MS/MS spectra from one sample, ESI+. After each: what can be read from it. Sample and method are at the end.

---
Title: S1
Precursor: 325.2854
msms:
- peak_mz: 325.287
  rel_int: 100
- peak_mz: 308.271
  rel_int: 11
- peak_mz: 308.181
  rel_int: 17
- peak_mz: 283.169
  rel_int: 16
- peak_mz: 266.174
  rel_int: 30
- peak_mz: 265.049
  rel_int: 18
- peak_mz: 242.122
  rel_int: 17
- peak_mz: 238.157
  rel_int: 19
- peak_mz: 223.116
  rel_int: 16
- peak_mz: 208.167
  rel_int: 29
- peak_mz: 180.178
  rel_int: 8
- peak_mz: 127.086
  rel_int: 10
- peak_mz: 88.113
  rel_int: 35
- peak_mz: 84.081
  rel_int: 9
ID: Best ion formula, uncertain: C19H37N2O2+. Retention time: 210 s.

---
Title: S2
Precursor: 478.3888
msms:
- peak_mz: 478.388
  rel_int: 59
  label: "C29H52NO4+ (precursor)"
- peak_mz: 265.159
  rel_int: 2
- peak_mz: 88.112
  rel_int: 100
  label: "C5H14N+"
- peak_mz: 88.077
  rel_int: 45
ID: The ion is C29H52NO4+. Likely class: Steroids and steroid derivatives. A better scan would help confirm this. Retention time: 213 s.

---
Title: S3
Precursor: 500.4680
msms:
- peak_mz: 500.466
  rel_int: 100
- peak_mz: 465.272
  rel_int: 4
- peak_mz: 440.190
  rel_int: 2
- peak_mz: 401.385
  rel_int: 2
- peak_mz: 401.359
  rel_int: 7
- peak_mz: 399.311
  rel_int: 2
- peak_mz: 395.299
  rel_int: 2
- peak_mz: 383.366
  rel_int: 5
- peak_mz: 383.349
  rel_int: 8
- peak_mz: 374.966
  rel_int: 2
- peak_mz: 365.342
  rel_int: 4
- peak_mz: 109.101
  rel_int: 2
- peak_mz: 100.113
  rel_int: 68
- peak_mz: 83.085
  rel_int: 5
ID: Tentative formulas, best first: C30H62NO4+ (40% of fragment height). Under C30H62NO4+: peaks explained: 383.366 C28H47+, 83.085 C6H11+. Retention time: 213 s.

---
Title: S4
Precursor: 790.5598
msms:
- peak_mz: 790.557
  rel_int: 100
  label: "C42H81NO10P+ (precursor)"
- peak_mz: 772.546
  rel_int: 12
  label: "C42H79NO9P+"
- peak_mz: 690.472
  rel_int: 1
  label: "C36H69NO9P+"
- peak_mz: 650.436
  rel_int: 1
  label: "C33H65NO9P+"
- peak_mz: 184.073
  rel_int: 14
  label: "C5H15NO4P+"
ID: Best ion formula, uncertain: C42H81NO10P+. Retention time: 214 s.

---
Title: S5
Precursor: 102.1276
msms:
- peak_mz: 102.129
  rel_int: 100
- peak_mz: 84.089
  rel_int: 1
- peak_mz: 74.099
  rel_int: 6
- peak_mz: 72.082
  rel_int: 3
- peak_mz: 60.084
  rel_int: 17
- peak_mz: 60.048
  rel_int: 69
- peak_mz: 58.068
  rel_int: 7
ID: Best ion formula, uncertain: C6H16N+. Retention time: 215 s.

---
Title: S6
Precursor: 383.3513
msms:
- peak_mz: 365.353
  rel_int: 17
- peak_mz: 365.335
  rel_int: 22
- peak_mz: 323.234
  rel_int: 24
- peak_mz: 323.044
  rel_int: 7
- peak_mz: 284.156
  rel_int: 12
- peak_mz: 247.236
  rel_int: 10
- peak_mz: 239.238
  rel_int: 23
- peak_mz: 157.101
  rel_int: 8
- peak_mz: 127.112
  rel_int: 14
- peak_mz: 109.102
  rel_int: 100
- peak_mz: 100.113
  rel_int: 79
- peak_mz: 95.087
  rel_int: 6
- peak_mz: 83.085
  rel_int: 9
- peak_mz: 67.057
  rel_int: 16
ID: Best ion formula, uncertain: C24H47O3+. Retention time: 216 s.

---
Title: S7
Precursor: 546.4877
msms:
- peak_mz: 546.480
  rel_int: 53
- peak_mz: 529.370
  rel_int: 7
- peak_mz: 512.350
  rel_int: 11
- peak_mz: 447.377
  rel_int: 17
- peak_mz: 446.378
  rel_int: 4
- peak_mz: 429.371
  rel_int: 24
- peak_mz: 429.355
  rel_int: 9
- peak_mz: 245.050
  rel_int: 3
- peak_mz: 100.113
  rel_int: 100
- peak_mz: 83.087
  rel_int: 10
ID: Tentative formulas, best first: C35H64NO3+ (59% of fragment height). Top candidate: [M+H]+ of C35H63NO3. Under C35H64NO3+: assigned ions: 429.371 C29H49O2+, 100.113 C6H14N+, 83.087 C6H11+. Retention time: 217 s.

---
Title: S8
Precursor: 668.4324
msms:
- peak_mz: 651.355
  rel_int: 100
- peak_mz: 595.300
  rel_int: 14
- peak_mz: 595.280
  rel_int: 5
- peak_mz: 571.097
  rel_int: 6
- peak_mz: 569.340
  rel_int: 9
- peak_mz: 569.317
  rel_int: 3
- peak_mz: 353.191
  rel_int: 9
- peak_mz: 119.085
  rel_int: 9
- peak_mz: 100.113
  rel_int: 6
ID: Small ions: 119.085 C9H11+, 100.113 C6H14N+. Retention time: 217 s.

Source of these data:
Organism: Homo sapiens
Method: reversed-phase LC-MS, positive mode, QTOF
Clinical group: scleroderma with PAH
Treatment: rest
Material: plasma
Data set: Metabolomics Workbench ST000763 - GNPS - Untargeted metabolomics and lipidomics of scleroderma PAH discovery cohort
